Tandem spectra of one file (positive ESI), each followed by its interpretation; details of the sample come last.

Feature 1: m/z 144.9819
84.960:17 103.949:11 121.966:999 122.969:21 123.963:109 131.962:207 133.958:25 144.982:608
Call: Likely inorganic or metal-containing ion. Estimated probability 0.80. Retention time: 5.4 min.

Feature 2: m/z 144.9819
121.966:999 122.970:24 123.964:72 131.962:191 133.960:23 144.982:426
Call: Likely inorganic or metal-containing ion. Estimated probability 0.80. Retention time: 5.4 min.

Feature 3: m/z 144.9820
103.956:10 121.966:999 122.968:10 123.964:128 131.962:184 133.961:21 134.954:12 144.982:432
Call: Likely inorganic or metal-containing ion. Estimated probability 0.80. Retention time: 5.5 min.

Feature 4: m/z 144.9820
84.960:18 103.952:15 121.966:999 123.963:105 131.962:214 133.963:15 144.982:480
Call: Likely inorganic or metal-containing ion. Estimated probability 0.80. Retention time: 5.4 min.

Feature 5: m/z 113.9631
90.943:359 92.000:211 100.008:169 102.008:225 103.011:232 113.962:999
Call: Likely inorganic or metal-containing ion. This scan alone may not settle the call. Estimated probability 0.52. Retention time: 5.5 min.

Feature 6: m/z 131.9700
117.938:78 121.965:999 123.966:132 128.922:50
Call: Likely inorganic or metal-containing ion. This scan alone may not settle the call. Estimated probability 0.74. Retention time: 5.4 min.

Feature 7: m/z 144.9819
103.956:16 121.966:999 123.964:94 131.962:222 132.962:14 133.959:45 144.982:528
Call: Likely inorganic or metal-containing ion. Estimated probability 0.80. Retention time: 5.4 min.

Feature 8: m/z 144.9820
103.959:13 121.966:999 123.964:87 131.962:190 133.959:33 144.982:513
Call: Likely inorganic or metal-containing ion. Estimated probability 0.80. Retention time: 5.4 min.

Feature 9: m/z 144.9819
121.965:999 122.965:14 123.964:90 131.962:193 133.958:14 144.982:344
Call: Likely inorganic or metal-containing ion. Estimated probability 0.80. Retention time: 5.3 min.

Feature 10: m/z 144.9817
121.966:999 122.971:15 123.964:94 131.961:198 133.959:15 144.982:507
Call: Likely inorganic or metal-containing ion. Estimated probability 0.80. Retention time: 5.4 min.

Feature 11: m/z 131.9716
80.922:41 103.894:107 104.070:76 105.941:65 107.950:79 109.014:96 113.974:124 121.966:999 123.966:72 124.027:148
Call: Likely inorganic or metal-containing ion. Estimated probability 0.80. Retention time: 5.3 min.

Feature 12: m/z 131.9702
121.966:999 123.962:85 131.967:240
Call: Likely inorganic or metal-containing ion. This scan alone may not settle the call. Estimated probability 0.61. Retention time: 5.3 min.

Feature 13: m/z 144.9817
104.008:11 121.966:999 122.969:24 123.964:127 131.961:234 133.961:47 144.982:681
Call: Likely inorganic or metal-containing ion. Estimated probability 0.80. Retention time: 5.3 min.

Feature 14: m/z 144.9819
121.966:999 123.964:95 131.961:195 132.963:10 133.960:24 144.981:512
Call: Likely inorganic or metal-containing ion. Estimated probability 0.80. Retention time: 5.4 min.

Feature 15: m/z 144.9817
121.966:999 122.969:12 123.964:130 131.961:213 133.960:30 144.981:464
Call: Likely inorganic or metal-containing ion. Estimated probability 0.80. Retention time: 5.3 min.

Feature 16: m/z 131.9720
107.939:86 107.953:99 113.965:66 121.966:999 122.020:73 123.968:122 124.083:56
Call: Likely inorganic or metal-containing ion. Estimated probability 0.80. Retention time: 5.3 min.

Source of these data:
Source: Citrus sinensis
Acquired on: maXis 4G
Sample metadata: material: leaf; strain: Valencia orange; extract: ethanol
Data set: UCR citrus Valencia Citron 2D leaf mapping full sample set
